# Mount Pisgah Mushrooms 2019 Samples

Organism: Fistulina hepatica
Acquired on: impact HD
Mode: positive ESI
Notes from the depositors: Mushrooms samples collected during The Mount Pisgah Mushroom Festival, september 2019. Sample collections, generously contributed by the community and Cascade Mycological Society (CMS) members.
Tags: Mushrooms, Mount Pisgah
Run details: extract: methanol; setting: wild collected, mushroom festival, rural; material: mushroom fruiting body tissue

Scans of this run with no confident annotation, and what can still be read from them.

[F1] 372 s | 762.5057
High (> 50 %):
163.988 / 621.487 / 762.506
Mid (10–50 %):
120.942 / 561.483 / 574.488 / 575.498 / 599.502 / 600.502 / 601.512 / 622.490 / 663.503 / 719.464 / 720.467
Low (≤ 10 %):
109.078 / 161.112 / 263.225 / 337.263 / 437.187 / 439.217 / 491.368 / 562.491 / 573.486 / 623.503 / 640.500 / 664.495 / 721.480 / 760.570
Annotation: Tentative composition C43H73NO8P+.
Annotated peaks: 573.486 C37H65O4+ | 599.502 C39H67O4+ | 621.487 C41H65O4+ | 623.503 C41H67O4+ | 664.495 C42H66NO5+ loss of CH7O3P | 719.464 C41H68O8P+ loss of C2H5N | 721.480 C41H70O8P+ loss of C2H3N | 762.506 C43H73NO8P+ (precursor)

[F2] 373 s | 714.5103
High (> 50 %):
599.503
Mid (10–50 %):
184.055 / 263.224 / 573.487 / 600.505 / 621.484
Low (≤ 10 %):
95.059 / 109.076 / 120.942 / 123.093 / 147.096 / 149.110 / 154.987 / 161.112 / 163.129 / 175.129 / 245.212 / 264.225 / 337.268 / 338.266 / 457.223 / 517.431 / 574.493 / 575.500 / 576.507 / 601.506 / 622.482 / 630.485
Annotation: Likely formula C39H72NO8P ([M+H]+, ion C39H73NO8P+).
Annotated peaks: 263.224 C17H29NO+• | 573.487 C37H65O4+ | 621.484 C34H70O7P+ loss of C5H3NO | 622.482 C33H69NO7P+ loss of C6H4O

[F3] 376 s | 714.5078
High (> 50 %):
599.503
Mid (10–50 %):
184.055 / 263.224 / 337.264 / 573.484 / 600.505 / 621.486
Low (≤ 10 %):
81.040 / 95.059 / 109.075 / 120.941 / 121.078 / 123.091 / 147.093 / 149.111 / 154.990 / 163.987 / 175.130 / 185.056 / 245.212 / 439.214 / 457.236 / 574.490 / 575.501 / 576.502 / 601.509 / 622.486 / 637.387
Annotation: Likely formula C39H72NO8P ([M+H]+, ion C39H73NO8P+).
Annotated peaks: 154.990 C6H4O3P+ | 245.212 C14H29O3+ | 263.224 C17H29NO+• | 575.501 C37H67O4+ | 621.486 C34H70O7P+ loss of C5H3NO

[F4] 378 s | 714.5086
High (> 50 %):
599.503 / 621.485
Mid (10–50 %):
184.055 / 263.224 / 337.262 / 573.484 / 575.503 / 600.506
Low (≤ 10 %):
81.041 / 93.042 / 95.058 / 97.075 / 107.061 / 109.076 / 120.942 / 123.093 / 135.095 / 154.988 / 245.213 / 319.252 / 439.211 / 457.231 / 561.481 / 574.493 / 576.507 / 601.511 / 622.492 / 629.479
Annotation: Tentative composition C39H73NO8P+. This scan alone may not settle the call.
Annotated peaks: 263.224 C17H29NO+• | 337.262 C20H35NO3+• | 574.493 C33H69NO4P+ | 575.503 C37H67O4+ | 621.485 C34H70O7P+ loss of C5H3NO

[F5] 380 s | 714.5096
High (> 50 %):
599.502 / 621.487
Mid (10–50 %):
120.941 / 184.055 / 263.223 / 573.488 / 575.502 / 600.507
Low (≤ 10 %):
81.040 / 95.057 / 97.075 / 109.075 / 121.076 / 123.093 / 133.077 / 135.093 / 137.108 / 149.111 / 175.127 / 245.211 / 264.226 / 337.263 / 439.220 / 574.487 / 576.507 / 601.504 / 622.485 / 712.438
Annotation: Tentative composition C39H73NO8P+. This scan alone may not settle the call.
Annotated peaks: 245.211 C14H29O3+ | 263.223 C14H31O4+ | 573.488 C37H65O4+ | 575.502 C37H67O4+ | 621.487 C34H70O7P+ loss of C5H3NO

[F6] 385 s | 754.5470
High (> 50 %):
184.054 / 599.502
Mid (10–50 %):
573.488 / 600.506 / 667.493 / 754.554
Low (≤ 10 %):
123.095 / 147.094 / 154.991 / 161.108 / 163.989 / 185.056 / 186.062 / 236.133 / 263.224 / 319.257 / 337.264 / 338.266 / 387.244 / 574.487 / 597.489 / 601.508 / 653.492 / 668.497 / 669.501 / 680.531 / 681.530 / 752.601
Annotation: Tentative composition C40H77NNaO10+. Another ion of the same compound would help confirm this.

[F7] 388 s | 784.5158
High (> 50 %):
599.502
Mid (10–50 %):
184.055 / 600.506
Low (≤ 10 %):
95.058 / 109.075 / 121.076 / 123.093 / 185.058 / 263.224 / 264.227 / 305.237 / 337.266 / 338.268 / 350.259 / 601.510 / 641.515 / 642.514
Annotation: Likely the lipid PS 34:1 (C40H76NO10P, [M+Na]+). Another ion of the same compound would help confirm this.

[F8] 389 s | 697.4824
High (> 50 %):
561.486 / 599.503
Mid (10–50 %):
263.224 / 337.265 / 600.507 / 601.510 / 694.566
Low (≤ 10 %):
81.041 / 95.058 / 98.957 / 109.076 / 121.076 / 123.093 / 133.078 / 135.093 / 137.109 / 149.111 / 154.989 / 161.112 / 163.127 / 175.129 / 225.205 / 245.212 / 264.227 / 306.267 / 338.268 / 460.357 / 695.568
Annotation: Likely formula C39H69O8P ([M+H]+, ion C39H70O8P+). Likely class: Glycerophospholipids.
Annotated peaks: 154.989 C6H4O3P+ | 245.212 C14H29O3+ | 561.486 C36H65O4+ | 599.503 C39H67O4+ loss of H3PO4

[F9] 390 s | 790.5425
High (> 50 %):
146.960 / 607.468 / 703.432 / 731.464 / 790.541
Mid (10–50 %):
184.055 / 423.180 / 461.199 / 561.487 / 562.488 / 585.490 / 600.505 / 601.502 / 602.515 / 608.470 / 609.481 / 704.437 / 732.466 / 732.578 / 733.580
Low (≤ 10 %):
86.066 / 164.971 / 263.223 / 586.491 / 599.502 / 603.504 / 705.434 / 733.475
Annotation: Tentative composition C43H77NNaO10+. Another ion of the same compound would help confirm this.

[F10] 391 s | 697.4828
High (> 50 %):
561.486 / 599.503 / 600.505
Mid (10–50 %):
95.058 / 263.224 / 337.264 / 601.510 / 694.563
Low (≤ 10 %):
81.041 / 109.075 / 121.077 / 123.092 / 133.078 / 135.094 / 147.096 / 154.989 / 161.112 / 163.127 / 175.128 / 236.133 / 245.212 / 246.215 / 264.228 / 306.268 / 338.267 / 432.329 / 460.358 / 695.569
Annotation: Likely formula C39H69O8P ([M+H]+, ion C39H70O8P+). Likely class: Glycerophospholipids.
Annotated peaks: 154.989 C6H4O3P+ | 245.212 C14H29O3+ | 561.486 C36H65O4+ | 599.503 C39H67O4+ loss of H3PO4

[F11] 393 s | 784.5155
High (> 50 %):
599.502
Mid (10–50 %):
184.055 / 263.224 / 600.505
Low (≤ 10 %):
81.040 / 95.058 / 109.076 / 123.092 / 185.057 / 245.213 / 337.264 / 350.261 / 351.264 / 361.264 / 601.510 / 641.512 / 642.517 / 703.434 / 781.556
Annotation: A weak lead: PS 34:1, C40H76NO10P, [M+Na]+. Another ion of the same compound would help confirm this.
Annotated peaks: 263.224 C17H29NO+•

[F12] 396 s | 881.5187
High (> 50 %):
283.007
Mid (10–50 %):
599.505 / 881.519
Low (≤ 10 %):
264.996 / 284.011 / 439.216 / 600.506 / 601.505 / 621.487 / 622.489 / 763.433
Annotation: A weak lead: PI 36:4, C45H79O13P, [M+Na]+. Another ion of the same compound would help confirm this.
Annotated peaks: 599.505 C39H67O4+ | 881.519 C45H79NaO13P+ (precursor)

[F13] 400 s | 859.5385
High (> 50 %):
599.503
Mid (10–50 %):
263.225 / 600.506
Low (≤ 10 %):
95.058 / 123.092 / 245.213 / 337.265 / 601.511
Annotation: Tentative composition C45H80O13P+. This scan alone may not settle the call.
Annotated peaks: 599.503 C39H67O4+

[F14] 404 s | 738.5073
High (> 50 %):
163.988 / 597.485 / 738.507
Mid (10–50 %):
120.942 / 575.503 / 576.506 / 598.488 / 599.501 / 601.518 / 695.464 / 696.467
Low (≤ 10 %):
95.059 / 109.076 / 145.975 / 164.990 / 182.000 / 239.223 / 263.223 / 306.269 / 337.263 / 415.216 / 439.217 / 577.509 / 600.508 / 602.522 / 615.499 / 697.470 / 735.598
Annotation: Tentative composition C41H73NO8P+. Another ion of the same compound would help confirm this.

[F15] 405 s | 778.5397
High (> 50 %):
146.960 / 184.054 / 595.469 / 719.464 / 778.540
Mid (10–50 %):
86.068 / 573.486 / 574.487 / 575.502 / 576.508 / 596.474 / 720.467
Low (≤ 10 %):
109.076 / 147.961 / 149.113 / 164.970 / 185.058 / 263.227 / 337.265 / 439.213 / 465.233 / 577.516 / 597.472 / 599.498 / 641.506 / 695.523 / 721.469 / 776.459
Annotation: Losses from the precursor: C3H9N to 719.464. By mass alone: 109.076 C6H9N2+.
